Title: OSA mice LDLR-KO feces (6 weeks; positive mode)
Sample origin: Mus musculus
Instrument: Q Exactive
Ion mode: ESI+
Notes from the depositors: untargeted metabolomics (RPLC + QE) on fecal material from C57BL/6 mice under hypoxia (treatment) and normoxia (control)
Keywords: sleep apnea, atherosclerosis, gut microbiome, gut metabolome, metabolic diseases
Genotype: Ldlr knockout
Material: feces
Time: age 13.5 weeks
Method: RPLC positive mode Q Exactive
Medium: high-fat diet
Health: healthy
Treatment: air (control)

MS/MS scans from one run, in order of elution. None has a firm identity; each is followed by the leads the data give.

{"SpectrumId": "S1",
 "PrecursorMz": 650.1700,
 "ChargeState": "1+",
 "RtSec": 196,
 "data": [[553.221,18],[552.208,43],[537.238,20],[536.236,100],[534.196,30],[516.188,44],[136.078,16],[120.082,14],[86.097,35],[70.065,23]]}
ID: Fragments with one fitting formula: 86.097 C5H12N+, 70.065 C4H8N+. Commonly read as 86.097 (leucine or isoleucine immonium), 70.065 (proline immonium), though other structures fit.

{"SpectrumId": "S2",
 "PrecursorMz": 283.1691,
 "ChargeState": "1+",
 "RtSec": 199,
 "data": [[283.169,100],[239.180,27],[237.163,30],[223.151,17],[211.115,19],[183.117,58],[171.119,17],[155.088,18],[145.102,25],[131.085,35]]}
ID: The ion is C19H23O2+. Possibly formed in the source.

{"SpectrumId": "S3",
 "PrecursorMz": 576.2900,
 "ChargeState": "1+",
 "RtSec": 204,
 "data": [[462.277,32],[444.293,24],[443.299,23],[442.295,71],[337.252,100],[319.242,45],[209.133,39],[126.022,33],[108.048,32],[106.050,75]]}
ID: Fragments with one fitting formula: 106.050 C3H8NO3+.

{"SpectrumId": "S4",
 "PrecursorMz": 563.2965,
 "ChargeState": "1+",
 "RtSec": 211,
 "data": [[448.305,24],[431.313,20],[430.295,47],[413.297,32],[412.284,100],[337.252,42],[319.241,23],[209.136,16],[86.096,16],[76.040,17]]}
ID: [M+NH4]+ of C26H43NO9S; a weak lead is CC(CCC(=O)NCC(=O)O)C1CCC2C3C(O)CC4CC(OS(=O)(=O)O)CCC4(C)C3CC(O)C12C or something close to it. Likely class: Steroids and steroid derivatives.
Peaks: 431.313 C22H43N2O6+; 412.284 C23H40O6+•; 209.136 C13H21S+; 86.096 C5H12N+; 76.040 C2H6NO2+
Possible structures for C26H43NO9S [M+NH4]+ (probability): CC(CCC(=O)NCC(=O)O)C1CCC2C3C(O)CC4CC(OS(=O)(=O)O)CCC4(C)C3CC(O)C12C 0.27; CC(CCC(=O)NCC(=O)O)C1CCC2C3C(OS(=O)(=O)O)CC4CC(O)CCC4(C)C3CC(O)C12C 0.08; not listed 0.65

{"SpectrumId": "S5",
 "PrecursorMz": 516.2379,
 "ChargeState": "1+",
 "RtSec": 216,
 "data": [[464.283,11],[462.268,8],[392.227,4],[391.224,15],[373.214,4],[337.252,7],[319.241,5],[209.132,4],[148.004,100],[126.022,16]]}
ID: C26H39NNaO6S+; most likely C26H39NO6S as [M+Na]+. No structure assigned. Likely class: Steroids and steroid derivatives.
Peaks: 391.224 C24H32NaO3+; 126.022 C2H8NO3S+

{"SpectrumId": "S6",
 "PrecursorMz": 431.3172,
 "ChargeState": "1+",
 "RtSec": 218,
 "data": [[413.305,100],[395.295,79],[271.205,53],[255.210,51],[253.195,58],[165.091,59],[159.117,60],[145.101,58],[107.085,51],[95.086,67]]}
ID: [M+H-2H2O]+ of C27H46O6; probably CC(CCCC(CO)C(=O)O)C1CCC2C3C(O)CC4CC(O)CCC4(C)C3CC(O)C12C or a near isomer. Likely class: Steroids and steroid derivatives.
Peaks: 413.305 C27H41O3+ (loss of H2O); 395.295 C27H39O2+ (loss of 2 H2O); 271.205 C19H27O+; 255.210 C19H27+; 253.195 C19H25+; 165.091 C10H13O2+; 159.117 C12H15+; 145.101 C11H13+; 107.085 C8H11+; 95.086 C7H11+
Possible structures for C27H46O6 [M+H-2H2O]+ (probability): CC(CCCC(CO)C(=O)O)C1CCC2C3C(O)CC4CC(O)CCC4(C)C3CC(O)C12C 0.30; CC(CCC(O)C(C)C(=O)O)C1CCC2C3C(O)CC4CC(O)CCC4(C)C3CC(O)C12C 0.07; CC(CC(O)CC(C)C1CCC2C3C(O)CC4CC(O)CCC4(C)C3CC(O)C12C)C(=O)O 0.04; not listed 0.59

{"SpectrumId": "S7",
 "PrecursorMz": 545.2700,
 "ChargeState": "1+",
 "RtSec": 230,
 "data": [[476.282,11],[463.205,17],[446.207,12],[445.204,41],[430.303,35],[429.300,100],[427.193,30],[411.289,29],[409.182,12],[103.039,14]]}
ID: Fragments with one fitting formula: 103.039 C4H7O3+.

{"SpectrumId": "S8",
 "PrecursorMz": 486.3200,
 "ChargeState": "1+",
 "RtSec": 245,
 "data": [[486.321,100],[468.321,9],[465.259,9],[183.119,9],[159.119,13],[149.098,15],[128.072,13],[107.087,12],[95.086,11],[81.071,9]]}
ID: The ion is C29H44NO5+. A better scan would help confirm this.

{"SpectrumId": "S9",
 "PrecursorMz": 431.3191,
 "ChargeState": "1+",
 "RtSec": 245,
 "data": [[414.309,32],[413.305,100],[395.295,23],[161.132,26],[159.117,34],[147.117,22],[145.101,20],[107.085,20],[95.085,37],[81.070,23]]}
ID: [M+H-2H2O]+ of C27H46O6; probably CC(CCCC(CO)C(=O)O)C1CCC2C3C(O)CC4CC(O)CCC4(C)C3CC(O)C12C or a near isomer. Likely class: Steroids and steroid derivatives.
Peaks: 413.305 C27H41O3+ (loss of H2O); 395.295 C27H39O2+ (loss of 2 H2O); 161.132 C12H17+; 159.117 C12H15+; 147.117 C11H15+; 145.101 C11H13+; 107.085 C8H11+; 95.085 C7H11+; 81.070 C6H9+
Possible structures for C27H46O6 [M+H-2H2O]+ (probability): CC(CCCC(CO)C(=O)O)C1CCC2C3C(O)CC4CC(O)CCC4(C)C3CC(O)C12C 0.32; CC(CCC(O)C(C)C(=O)O)C1CCC2C3C(O)CC4CC(O)CCC4(C)C3CC(O)C12C 0.07; CC(CC(O)CC(C)C1CCC2C3C(O)CC4CC(O)CCC4(C)C3CC(O)C12C)C(=O)O 0.04; not listed 0.57

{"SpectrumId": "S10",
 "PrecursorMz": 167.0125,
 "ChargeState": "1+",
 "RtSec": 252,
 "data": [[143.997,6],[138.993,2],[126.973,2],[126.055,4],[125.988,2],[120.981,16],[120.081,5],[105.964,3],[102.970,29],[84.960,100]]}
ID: Reads as inorganic or metal-containing ion.

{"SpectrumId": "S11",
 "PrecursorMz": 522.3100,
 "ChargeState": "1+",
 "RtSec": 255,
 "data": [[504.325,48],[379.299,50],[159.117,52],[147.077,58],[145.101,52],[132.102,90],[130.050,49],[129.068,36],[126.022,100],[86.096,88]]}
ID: Fragments with one fitting formula: 159.117 C12H15+, 145.101 C11H13+, 130.050 C5H8NO3+, 86.096 C5H12N+. Commonly read as 86.096 (leucine or isoleucine immonium), though other structures fit.

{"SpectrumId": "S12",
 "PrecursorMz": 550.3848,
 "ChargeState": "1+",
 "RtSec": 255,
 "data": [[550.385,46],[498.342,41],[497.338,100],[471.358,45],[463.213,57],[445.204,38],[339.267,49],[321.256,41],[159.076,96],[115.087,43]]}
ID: [M+H]+ of C30H51N3O6; probably Citrulline-UDCA, CC(CCC(=O)NC(CCCNC(N)=O)C(=O)O)C1CCC2C3C(O)CC4CC(O)CCC4(C)C3CCC12C or a near isomer. Likely class: Steroids and steroid derivatives.
Peaks: 550.385 C30H52N3O6+ (precursor); 497.338 C30H45N2O4+ (loss of 2 H2O + NH3); 471.358 C29H47N2O3+ (loss of CH5NO3); 339.267 C24H35O+; 159.076 C6H11N2O3+; 115.087 C5H11N2O+

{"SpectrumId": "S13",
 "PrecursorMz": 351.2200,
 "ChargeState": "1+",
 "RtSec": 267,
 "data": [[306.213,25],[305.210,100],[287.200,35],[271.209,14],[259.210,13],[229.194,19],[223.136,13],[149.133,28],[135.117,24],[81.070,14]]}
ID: Fragments with one fitting formula: 149.133 C11H17+, 135.117 C10H15+, 81.070 C6H9+.

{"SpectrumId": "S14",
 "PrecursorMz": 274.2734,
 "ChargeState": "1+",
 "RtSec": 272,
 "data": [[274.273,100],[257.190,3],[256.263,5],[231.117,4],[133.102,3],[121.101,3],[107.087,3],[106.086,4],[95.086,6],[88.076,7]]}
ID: The ion is C16H36NO2+.

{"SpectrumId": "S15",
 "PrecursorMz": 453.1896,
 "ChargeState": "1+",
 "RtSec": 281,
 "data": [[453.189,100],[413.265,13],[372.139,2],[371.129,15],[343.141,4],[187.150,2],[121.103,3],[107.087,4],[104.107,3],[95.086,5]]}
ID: Tentative composition C24H30NaO7+. This ion alone may not settle the call.

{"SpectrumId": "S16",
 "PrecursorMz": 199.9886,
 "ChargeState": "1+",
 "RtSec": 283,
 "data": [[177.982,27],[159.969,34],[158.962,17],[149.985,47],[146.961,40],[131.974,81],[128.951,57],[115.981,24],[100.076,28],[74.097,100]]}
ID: Reads as inorganic or metal-containing ion.

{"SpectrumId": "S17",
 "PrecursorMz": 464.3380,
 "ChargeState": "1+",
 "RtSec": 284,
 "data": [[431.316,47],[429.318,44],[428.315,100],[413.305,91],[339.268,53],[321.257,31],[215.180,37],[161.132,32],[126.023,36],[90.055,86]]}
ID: [M+H]+ of C27H45NO5; a weak lead is Ala-DCA, CC(NC(=O)CCC(C)C1CCC2C3CCC4CC(O)CCC4(C)C3CC(O)C12C)C(=O)O or something close to it. Likely class: Steroids and steroid derivatives.
Peaks: 428.315 C27H42NO3+ (loss of 2 H2O); 339.268 C24H35O+; 321.257 C24H33+; 215.180 C16H23+; 161.132 C12H17+; 90.055 C3H8NO2+

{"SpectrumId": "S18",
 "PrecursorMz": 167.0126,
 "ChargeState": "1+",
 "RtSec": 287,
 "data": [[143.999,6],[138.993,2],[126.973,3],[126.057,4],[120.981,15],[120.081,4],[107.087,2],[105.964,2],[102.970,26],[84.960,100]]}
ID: Probably not a sample metabolite as such: calcium adduct ion, CaC5H7N2O2+.

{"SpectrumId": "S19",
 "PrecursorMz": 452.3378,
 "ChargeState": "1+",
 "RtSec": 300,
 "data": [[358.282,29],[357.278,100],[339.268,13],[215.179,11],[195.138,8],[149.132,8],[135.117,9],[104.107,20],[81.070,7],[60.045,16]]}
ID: [M+NH4]+ of C26H42O5; a weak lead is CC(=O)OC1CCC2(C)C(CCC3C2CC(O)C2(C)C(C(C)CCC(=O)O)CCC32)C1 or something close to it. Likely class: Steroids and steroid derivatives.
Peaks: 357.278 C24H37O2+ (loss of C2H9NO3); 339.268 C24H35O+; 215.179 C16H23+; 195.138 C12H19O2+; 149.132 C11H17+; 135.117 C10H15+; 81.070 C6H9+
Possible structures for C26H42O5 [M+NH4]+ (probability): CC(=O)OC1CC2CC(O)CCC2(C)C2CCC3(C)C(C(C)CCC(=O)O)CCC3C12 0.11; CC(=O)OC1CCC2(C)C(CCC3C2CC(O)C2(C)C(C(C)CCC(=O)O)CCC32)C1 0.10; CC(=O)OC1CCC2(C)C(C1)CC(O)C1C2CCC2(C)C(C(C)CCC(=O)O)CCC12 0.09; CC(=O)OC1CC2C(CCC3CC(O)CCC32C)C2CCC(C(C)CCC(=O)O)C12C 0.05; not listed 0.65

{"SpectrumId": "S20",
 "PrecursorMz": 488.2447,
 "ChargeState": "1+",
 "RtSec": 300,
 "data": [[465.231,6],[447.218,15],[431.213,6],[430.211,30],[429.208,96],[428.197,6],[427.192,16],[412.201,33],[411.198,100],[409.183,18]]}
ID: Formula candidates: C30H34NO5+, score 0.21.

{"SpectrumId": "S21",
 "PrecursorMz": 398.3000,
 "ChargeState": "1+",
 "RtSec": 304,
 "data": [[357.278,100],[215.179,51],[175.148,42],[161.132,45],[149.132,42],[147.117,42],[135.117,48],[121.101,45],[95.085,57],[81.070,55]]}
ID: Fragments with one fitting formula: 161.132 C12H17+, 149.132 C11H17+, 147.117 C11H15+, 135.117 C10H15+, 121.101 C9H13+, 95.085 C7H11+, 81.070 C6H9+.

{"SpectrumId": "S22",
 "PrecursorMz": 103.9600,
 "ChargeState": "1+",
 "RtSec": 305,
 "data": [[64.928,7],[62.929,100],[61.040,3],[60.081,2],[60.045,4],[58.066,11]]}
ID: Reads as inorganic or metal-containing ion.

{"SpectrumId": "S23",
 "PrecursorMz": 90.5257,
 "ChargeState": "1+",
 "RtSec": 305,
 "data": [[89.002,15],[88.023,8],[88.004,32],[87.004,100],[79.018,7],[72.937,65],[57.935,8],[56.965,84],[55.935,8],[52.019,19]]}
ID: Unassigned.

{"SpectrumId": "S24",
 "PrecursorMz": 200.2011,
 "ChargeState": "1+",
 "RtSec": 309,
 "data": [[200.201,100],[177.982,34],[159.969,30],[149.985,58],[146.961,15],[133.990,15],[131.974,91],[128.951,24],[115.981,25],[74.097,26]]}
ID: The ion is C12H26NO+. A better scan would help confirm this. Much of the strong signal is not assigned to this ion.

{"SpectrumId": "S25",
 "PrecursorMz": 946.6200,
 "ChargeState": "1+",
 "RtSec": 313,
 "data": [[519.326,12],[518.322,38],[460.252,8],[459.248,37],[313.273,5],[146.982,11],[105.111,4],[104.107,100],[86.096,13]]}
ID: Fragments with one fitting formula: 104.107 C5H14NO+, 86.096 C5H12N+. Commonly read as 104.107 (choline), though other structures fit.

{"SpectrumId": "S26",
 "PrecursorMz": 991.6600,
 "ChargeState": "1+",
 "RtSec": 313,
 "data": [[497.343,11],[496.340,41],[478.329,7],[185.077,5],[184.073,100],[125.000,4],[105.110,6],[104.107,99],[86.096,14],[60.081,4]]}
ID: Fragments with one fitting formula: 104.107 C5H14NO+, 86.096 C5H12N+. Commonly read as 104.107 (choline), though other structures fit.

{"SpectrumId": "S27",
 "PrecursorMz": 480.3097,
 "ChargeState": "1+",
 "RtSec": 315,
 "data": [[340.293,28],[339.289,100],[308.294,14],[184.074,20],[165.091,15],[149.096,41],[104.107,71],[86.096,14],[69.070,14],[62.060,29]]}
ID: Tentative composition C23H47NO7P+. Likely class: Glycerophospholipids.
Peaks: 339.289 C21H39O3+; 308.294 C20H38NO+; 184.074 C5H15NO4P+; 165.091 C10H13O2+; 149.096 C10H13O+; 104.107 C5H14NO+; 86.096 C5H12N+; 69.070 C5H9+; 62.060 C2H8NO+

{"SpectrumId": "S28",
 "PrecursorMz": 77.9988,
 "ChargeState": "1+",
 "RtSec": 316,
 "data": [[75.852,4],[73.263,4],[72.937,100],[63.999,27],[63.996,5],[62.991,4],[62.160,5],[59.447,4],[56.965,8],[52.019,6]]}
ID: Reads as inorganic or metal-containing ion. A better scan would help confirm this.

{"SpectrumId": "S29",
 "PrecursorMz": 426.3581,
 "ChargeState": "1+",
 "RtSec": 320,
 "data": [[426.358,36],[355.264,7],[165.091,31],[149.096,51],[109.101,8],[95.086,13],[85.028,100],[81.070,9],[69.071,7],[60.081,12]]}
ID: Formula candidates: C25H48NO4+, score 0.69. If right, neutral C25H47NO4, [M+H]+. Assuming C25H48NO4+: fragment formulas: 165.091 C10H13O2+, 149.096 C10H13O+, 109.101 C8H13+, 95.086 C7H11+, 85.028 C4H5O2+, 81.070 C6H9+, 69.071 C5H9+, 60.081 C3H10N+.

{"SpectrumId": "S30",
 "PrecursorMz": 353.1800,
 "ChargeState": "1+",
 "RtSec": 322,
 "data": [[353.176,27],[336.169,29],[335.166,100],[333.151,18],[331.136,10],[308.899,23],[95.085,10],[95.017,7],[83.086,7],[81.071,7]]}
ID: Fragments with one fitting formula: 95.085 C7H11+, 83.086 C6H11+, 81.071 C6H9+. Formula candidates: C19H29O4S+, score 0.18.

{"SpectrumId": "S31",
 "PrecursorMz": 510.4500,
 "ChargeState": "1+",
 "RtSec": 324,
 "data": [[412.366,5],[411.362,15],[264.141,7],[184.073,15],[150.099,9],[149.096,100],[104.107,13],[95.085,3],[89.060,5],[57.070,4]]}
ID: Fragments with one fitting formula: 104.107 C5H14NO+. Formula candidates: C31H60NO4+, score 0.49.

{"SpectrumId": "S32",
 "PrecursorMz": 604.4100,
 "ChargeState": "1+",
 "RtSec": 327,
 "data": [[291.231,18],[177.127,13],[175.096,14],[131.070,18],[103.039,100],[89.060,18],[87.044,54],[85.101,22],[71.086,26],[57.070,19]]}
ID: Tentatively CCCCCCCCCc1ccc(OCCOCCOCCOCCOCCOCCOCCOCC(=O)O)cc1 (C31H54O10, [M+NH4]+).
Peaks: 291.231 C19H31O2+; 177.127 C12H17O+; 175.096 C8H15O4+; 131.070 C6H11O3+; 103.039 C4H7O3+; 89.060 C4H9O2+; 87.044 C4H7O2+; 85.101 C6H13+; 71.086 C5H11+; 57.070 C4H9+
Possible structures for C31H54O10 [M+NH4]+ (probability): CCCCCCCCCc1ccc(OCCOCCOCCOCCOCCOCCOCCOCC(=O)O)cc1 0.68; CCC(C)CCC(CC)c1ccc(OCCOCCOCCOCCOCCOCCOCCOCC(=O)O)cc1 0.05; not listed 0.27

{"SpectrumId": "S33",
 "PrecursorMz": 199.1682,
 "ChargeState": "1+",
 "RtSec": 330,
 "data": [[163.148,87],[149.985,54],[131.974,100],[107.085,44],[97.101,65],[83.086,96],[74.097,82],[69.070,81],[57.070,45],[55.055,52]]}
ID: The ion is C12H23O2+.
Peaks: 163.148 C12H19+ (loss of 2 H2O); 107.085 C8H11+ (loss of C4H12O2); 97.101 C7H13+; 83.086 C6H11+; 69.070 C5H9+; 57.070 C4H9+; 55.055 C4H7+
Possible structures (probability): 5-Dodecanolide, CCCCCCCC1CCCC(=O)O1 as [M+H]+ 0.30; 3-hydroxylauric acid, CCCCCCCCCC(O)CC(=O)O as [M+H-H2O]+ 0.03; not listed 0.67

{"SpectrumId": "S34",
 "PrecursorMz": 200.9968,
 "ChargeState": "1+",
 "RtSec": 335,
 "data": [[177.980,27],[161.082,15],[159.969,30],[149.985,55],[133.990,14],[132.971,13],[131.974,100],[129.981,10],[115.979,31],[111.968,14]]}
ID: Reads as inorganic or metal-containing ion.
